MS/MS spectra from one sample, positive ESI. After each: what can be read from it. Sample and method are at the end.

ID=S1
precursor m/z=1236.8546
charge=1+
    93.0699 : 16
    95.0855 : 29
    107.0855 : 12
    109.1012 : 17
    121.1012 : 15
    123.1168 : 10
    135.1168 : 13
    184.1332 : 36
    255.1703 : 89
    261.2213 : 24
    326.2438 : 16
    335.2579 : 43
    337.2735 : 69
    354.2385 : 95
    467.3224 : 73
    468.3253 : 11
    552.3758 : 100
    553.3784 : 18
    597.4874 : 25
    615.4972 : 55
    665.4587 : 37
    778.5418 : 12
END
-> Fragments with one fitting formula: 135.1168 C10H15+, 123.1168 C9H15+, 121.1012 C9H13+, 109.1012 C8H13+, 107.0855 C8H11+, 95.0855 C7H11+, 93.0699 C7H9+. It comes off at 8.6 min.

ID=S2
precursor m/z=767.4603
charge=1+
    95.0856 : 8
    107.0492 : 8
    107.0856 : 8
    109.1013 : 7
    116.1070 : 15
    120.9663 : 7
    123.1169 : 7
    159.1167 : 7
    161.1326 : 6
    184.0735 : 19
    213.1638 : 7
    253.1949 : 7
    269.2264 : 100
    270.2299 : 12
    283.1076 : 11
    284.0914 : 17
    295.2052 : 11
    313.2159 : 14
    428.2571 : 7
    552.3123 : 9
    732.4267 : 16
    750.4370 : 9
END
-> Fragments with one fitting formula: 161.1326 C12H17+, 159.1167 C12H15+, 123.1169 C9H15+, 116.1070 C6H14NO+, 109.1013 C8H13+, 107.0856 C8H11+, 107.0492 C7H7O+, 95.0856 C7H11+. It comes off at 8.8 min.

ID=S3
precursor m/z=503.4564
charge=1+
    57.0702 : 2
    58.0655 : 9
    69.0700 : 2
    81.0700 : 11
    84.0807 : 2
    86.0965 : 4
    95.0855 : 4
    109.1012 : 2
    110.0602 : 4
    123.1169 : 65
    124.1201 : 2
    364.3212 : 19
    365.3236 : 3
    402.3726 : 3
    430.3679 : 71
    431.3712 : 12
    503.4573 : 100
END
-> Ranked ion formulas (unconfirmed): C32H59N2O2+ (score 0.15, explains 88%). Fragments with one fitting formula: 123.1169 C9H15+, 110.0602 C6H8NO+, 95.0855 C7H11+, 86.0965 C5H12N+, 81.0700 C6H9+, 58.0655 C3H8N+. It comes off at 8.9 min.

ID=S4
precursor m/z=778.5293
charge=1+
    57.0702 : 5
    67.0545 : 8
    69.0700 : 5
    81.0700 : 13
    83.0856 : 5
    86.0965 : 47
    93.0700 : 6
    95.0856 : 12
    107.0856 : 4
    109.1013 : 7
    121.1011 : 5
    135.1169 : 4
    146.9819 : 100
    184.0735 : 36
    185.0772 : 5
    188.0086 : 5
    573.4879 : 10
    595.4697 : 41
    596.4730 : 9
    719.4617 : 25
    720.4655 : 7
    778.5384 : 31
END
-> Fragments with one fitting formula: 121.1011 C9H13+, 109.1013 C8H13+, 95.0856 C7H11+, 93.0700 C7H9+, 86.0965 C5H12N+, 81.0700 C6H9+, 67.0545 C5H7+, 57.0702 C4H9+. It comes off at 9.0 min.

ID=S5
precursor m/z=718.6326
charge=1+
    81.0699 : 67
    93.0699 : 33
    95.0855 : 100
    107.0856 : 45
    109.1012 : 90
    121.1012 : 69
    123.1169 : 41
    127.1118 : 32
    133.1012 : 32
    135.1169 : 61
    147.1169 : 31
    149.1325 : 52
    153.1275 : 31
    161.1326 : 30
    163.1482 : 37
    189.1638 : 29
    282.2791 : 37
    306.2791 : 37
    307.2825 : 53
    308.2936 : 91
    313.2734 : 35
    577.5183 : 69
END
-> Fragments with one fitting formula: 163.1482 C12H19+, 161.1326 C12H17+, 153.1275 C10H17O+, 149.1325 C11H17+, 147.1169 C11H15+, 135.1169 C10H15+, 133.1012 C10H13+, 127.1118 C8H15O+, 123.1169 C9H15+, 121.1012 C9H13+, 109.1012 C8H13+, 107.0856 C8H11+, 95.0855 C7H11+, 93.0699 C7H9+, 81.0699 C6H9+. It comes off at 9.0 min.

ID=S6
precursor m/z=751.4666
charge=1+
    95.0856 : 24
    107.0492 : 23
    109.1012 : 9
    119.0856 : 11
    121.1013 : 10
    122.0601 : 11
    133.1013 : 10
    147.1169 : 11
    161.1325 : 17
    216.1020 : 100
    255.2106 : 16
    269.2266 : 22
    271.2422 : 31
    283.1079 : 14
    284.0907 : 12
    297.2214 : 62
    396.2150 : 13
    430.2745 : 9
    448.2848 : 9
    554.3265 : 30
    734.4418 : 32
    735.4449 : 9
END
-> Ranked ion formulas (unconfirmed): C39H67N4O8S+ (score 0.13, explains 97%). Losses from the precursor: NH3 to 734.4418. Fragments with one fitting formula: 161.1325 C12H17+, 147.1169 C11H15+, 133.1013 C10H13+, 122.0601 C7H8NO+, 121.1013 C9H13+, 119.0856 C9H11+, 109.1012 C8H13+, 107.0492 C7H7O+, 95.0856 C7H11+. It comes off at 9.1 min.

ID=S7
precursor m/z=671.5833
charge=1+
    57.0702 : 93 C4H9+
    69.0700 : 69 C5H9+
    71.0856 : 71 C5H11+
    81.0699 : 65 C6H9+
    83.0855 : 91 C6H11+
    85.1012 : 55 C6H13+
    95.0855 : 100 C7H11+
    97.1012 : 86 C7H13+
    109.1012 : 77 C8H13+
    111.1168 : 65 C8H15+
    123.1168 : 59 C9H15+
    125.1325 : 39 C9H17+
    137.1326 : 56 C10H17+
    151.1482 : 41 C11H19+
    155.1067 : 36 C9H15O2+
    161.1325 : 37 C12H17+
    165.1275 : 38 C11H17O+
    179.1430 : 47 C12H19O+
    253.2526 : 56 C17H33O+
    277.2523 : 36 C19H33O+
    281.2839 : 63 C19H37O+
    295.2635 : 37 C19H35O2+
END
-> Ion formula probably C40H79O7+. It comes off at 9.1 min.

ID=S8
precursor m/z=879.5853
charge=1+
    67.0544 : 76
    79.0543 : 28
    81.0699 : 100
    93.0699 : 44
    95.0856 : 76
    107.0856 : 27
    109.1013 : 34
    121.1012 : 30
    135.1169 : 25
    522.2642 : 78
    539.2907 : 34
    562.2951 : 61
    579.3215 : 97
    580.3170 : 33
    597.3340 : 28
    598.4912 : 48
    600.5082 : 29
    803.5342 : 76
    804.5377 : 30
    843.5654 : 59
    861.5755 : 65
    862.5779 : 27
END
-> Losses from the precursor: H2O to 861.5755, 2 H2O to 843.5654. Fragments with one fitting formula: 135.1169 C10H15+, 121.1012 C9H13+, 109.1013 C8H13+, 107.0856 C8H11+, 95.0856 C7H11+, 93.0699 C7H9+, 81.0699 C6H9+, 79.0543 C6H7+, 67.0544 C5H7+. It comes off at 9.1 min.

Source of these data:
Organism listed for the study: Alternaria
Acquired on: Q Exactive
Study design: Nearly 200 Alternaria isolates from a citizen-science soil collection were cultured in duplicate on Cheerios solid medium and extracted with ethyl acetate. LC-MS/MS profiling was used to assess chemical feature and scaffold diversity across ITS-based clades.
Time: 3 weeks
Material: fungal culture extract
Method: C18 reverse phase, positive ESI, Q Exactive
Extract: ethyl acetate
Title: Chemical and Genetic Fungal Diversity
Accession: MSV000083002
